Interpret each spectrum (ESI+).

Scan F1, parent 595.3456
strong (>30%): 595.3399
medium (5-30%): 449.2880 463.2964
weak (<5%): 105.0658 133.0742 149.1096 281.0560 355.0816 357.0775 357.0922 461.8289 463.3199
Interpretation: Neutral losses: C6H10O4 to 449.2880. Small ions: 105.0658 C3H9N2O2+. No confident formula. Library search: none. tR 34.2 min.

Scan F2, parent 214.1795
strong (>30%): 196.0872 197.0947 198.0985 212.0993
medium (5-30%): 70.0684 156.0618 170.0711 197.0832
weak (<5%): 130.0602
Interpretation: Tentative composition C12H24NO2+. Much of the strong signal is not assigned to this ion. tR 34.2 min.

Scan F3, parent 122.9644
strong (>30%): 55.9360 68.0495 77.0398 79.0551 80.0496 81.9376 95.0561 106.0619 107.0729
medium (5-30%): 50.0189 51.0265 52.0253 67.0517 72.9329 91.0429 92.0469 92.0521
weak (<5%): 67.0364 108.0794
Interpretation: No confident formula. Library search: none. tR 34.4 min.

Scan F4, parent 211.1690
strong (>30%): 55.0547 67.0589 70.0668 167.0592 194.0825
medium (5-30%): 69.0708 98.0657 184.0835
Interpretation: Small ions: 69.0708 C5H9+, 55.0547 C4H7+. No confident formula. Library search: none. tR 34.4 min.

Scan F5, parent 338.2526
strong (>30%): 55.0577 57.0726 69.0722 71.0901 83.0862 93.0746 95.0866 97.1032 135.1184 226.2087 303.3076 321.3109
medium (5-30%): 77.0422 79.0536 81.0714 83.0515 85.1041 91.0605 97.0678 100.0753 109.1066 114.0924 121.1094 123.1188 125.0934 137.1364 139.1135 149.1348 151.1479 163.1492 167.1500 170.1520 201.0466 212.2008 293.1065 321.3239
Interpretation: Small ions: 163.1492 C12H19+, 135.1184 C10H15+, 114.0924 C6H12NO+, 95.0866 C7H11+, 83.0862 C6H11+. No confident formula. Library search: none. tR 34.5 min.

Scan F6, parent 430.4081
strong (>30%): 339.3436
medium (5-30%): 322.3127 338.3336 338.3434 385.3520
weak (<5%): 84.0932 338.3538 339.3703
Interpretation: Ion formula C25H53N2O3+; adduct and structure open. The selected precursor is its M+1 isotope peak. tR 34.5 min.

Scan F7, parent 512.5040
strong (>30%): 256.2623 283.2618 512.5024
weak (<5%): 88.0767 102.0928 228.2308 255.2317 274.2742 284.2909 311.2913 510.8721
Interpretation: Tentative composition C32H66NO3+. This spectrum alone may not be enough to confirm it. tR 34.5 min.

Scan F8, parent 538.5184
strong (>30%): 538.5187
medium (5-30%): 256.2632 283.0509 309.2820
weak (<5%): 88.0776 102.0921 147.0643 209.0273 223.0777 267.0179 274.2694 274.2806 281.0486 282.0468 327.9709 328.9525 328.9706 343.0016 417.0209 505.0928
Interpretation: Tentative composition C34H68NO3+. This scan alone may not settle the call. tR 34.5 min.

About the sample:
Source given for the study: vinegar
Acquired on: Agilent 5977B,  TripleTOF5600
Material: commercial vinegar
Project: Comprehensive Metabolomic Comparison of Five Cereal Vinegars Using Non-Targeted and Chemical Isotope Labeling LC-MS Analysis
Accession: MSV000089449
